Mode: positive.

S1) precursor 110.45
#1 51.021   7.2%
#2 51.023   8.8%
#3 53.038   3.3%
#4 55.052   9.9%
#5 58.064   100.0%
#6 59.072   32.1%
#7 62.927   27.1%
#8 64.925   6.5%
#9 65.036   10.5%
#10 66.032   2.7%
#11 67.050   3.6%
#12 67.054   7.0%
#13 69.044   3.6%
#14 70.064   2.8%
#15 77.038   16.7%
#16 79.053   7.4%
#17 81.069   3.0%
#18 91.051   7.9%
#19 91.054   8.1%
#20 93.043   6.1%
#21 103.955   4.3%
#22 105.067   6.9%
Unassigned. Elutes at 538 s.

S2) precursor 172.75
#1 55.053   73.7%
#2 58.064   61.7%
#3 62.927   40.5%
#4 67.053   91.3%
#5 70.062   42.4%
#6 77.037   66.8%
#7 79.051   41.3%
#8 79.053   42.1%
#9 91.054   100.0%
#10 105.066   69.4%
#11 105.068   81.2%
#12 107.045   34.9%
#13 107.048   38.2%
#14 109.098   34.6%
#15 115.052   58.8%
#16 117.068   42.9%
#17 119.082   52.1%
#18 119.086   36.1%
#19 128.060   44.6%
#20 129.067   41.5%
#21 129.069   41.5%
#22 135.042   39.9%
Unknown. Elutes at 538 s.

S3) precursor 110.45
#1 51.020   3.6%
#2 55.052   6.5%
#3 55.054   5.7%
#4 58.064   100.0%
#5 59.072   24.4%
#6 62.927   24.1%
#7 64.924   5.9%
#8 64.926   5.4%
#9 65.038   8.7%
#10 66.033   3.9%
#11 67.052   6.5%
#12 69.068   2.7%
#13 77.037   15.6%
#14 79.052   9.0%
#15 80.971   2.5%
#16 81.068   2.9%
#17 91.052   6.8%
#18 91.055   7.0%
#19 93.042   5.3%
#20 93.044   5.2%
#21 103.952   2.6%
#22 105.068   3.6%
Unassigned. Elutes at 539 s.

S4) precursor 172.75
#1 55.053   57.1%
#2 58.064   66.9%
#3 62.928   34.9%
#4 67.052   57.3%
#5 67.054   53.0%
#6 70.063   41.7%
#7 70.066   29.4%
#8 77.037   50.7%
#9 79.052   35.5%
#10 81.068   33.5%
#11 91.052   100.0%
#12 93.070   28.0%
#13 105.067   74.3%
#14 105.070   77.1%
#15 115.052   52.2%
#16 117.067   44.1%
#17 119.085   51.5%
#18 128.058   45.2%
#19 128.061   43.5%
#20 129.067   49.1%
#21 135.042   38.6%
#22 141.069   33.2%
Unassigned. Elutes at 539 s.

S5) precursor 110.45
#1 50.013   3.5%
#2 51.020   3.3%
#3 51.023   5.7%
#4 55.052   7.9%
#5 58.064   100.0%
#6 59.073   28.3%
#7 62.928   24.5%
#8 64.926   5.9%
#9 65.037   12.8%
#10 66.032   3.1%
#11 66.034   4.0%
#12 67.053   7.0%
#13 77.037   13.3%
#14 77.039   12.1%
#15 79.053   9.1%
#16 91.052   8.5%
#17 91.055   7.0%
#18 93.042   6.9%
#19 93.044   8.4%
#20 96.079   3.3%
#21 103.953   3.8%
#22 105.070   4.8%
No annotation. Elutes at 540 s.

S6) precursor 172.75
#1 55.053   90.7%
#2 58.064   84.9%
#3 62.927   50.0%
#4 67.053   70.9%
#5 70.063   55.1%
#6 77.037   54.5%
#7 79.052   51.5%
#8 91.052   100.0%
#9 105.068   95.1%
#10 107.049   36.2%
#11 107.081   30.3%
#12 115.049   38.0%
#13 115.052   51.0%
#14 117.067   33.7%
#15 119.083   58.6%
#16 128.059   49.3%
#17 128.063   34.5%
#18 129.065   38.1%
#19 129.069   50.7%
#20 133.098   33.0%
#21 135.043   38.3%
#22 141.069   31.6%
No annotation. Elutes at 540 s.

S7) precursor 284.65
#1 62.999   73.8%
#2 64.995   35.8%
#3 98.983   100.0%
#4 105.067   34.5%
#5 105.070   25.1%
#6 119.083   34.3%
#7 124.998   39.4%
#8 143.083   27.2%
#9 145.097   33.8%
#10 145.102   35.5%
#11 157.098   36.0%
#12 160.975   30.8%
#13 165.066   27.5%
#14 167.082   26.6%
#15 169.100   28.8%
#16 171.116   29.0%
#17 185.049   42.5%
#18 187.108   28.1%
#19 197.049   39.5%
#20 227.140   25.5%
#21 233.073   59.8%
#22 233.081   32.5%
Unknown. Elutes at 540 s.

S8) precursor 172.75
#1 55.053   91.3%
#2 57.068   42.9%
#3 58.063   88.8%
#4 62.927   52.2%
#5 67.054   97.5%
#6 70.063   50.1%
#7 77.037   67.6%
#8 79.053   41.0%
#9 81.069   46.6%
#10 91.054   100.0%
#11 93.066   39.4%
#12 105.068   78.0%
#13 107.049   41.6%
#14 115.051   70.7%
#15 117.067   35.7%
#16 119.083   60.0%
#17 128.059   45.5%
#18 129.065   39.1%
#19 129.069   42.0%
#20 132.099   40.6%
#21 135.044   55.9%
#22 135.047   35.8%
Unassigned. Elutes at 540 s.

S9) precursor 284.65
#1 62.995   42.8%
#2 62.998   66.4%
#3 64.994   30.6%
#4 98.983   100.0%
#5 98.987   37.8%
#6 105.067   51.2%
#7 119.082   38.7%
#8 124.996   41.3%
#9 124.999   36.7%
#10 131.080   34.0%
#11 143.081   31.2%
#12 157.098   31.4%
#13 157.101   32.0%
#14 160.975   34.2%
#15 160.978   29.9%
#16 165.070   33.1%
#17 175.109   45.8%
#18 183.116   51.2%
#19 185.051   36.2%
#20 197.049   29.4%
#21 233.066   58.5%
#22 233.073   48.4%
No annotation. Elutes at 540 s.

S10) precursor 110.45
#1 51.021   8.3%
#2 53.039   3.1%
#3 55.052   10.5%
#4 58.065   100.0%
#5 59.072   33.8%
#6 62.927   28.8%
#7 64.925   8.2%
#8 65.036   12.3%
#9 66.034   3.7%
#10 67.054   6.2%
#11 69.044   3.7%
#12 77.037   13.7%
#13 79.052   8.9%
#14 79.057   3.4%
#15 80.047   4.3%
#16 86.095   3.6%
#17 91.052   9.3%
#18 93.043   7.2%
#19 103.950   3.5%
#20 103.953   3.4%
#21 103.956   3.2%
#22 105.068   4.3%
No annotation. Elutes at 541 s.

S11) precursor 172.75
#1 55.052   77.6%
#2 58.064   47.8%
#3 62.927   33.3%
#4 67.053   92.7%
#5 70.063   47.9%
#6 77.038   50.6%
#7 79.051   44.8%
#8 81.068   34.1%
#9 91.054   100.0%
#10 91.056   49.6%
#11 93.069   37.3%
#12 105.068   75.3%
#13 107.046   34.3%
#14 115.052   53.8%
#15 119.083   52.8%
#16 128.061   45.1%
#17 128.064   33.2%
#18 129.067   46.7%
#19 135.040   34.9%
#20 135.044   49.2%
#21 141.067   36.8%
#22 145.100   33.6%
Unassigned. Elutes at 541 s.

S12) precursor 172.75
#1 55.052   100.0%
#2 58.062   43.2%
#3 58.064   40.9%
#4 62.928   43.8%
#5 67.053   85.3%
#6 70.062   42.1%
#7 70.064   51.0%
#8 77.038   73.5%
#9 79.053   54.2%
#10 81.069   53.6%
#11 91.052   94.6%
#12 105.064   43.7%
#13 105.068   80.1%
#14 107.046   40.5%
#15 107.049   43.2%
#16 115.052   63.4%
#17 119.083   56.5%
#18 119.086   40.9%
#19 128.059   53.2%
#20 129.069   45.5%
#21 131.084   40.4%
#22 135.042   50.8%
No annotation. Elutes at 542 s.

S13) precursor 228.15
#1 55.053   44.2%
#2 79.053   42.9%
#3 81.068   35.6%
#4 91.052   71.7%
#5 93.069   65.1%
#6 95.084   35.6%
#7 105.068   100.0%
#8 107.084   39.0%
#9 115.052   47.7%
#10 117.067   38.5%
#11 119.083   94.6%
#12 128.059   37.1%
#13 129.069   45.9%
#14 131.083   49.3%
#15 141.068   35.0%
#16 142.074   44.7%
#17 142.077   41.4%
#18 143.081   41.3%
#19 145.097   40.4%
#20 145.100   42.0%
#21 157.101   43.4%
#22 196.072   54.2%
Fragments with one fitting formula: 157.101 C12H13+. Elutes at 542 s.

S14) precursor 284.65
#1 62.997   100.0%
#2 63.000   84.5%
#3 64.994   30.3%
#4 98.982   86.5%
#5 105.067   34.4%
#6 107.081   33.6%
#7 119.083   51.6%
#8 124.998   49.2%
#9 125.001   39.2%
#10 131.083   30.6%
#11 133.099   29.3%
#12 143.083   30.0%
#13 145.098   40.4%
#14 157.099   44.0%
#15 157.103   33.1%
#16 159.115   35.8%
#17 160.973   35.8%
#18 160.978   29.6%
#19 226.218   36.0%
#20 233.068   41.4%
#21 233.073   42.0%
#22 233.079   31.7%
Unassigned. Elutes at 542 s.

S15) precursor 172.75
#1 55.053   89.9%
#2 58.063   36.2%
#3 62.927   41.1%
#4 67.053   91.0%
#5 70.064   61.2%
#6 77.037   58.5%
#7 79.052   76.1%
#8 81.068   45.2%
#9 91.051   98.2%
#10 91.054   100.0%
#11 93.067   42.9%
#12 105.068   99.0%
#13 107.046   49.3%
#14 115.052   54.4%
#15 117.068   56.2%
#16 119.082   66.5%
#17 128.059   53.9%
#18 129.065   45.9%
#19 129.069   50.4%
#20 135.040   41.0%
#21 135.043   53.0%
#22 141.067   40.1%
Unassigned. Elutes at 542 s.

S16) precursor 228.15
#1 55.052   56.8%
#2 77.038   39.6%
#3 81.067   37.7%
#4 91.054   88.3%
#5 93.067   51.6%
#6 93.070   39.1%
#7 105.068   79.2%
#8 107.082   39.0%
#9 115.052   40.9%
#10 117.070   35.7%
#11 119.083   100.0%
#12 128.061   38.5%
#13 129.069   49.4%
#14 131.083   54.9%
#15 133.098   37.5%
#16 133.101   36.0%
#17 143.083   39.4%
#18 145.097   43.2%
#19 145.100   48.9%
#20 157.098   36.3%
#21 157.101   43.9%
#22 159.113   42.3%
Fragments with one fitting formula: 157.101 C12H13+, 133.101 C10H13+, 117.070 C9H9+, 93.070 C7H9+. Elutes at 542 s.

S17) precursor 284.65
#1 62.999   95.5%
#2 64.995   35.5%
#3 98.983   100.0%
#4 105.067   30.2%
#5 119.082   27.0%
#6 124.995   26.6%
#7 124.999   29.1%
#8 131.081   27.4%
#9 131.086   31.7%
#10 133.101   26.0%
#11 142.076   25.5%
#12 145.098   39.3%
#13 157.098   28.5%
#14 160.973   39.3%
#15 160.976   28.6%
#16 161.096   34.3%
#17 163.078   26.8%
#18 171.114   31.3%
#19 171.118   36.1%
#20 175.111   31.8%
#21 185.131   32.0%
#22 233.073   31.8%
No confident match or formula. Elutes at 543 s.

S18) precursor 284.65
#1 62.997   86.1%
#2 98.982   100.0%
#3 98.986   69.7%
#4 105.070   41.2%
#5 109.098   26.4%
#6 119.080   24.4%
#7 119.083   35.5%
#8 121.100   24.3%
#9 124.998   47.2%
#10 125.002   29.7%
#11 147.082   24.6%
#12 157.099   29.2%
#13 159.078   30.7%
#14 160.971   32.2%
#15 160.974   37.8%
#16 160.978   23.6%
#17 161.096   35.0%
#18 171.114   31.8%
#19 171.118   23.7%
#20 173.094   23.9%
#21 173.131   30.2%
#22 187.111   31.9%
Not annotated. Elutes at 543 s.

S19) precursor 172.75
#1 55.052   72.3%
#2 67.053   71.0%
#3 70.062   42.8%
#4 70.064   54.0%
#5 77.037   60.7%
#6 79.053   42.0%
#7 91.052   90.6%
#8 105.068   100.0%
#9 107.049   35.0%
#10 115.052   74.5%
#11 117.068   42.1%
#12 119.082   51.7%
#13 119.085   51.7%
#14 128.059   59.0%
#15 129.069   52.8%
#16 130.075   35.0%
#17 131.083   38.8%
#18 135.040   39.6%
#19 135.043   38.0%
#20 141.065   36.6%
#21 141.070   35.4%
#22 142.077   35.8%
No confident match or formula. Elutes at 544 s.

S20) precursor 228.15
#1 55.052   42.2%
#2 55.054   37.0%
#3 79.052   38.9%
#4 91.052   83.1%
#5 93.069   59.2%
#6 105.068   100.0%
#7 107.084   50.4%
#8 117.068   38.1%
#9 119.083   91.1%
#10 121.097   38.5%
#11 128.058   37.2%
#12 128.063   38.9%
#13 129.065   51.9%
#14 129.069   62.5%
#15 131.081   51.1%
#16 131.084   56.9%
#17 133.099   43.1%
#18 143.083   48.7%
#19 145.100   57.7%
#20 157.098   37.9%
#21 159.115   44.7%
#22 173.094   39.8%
Fragments with one fitting formula: 121.097 C4H13N2O2+, 55.054 C4H7+. Elutes at 544 s.

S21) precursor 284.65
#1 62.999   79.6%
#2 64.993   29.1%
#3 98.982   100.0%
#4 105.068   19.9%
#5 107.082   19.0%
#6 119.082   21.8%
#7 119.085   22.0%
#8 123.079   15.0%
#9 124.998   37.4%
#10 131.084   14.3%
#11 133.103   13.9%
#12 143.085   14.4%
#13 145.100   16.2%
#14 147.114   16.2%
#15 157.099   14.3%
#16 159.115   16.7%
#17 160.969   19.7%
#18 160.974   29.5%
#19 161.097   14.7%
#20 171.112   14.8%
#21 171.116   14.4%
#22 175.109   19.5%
Unassigned. Elutes at 544 s.

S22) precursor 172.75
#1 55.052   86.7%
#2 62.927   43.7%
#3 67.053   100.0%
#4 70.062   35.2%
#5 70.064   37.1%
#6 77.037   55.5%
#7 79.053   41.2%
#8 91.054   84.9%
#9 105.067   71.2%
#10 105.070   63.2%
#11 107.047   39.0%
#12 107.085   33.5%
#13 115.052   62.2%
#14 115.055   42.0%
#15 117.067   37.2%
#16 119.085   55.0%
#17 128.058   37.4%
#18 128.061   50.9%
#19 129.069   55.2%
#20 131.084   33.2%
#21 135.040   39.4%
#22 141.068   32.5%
Unknown. Elutes at 544 s.

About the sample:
Study organism: Water
Preparation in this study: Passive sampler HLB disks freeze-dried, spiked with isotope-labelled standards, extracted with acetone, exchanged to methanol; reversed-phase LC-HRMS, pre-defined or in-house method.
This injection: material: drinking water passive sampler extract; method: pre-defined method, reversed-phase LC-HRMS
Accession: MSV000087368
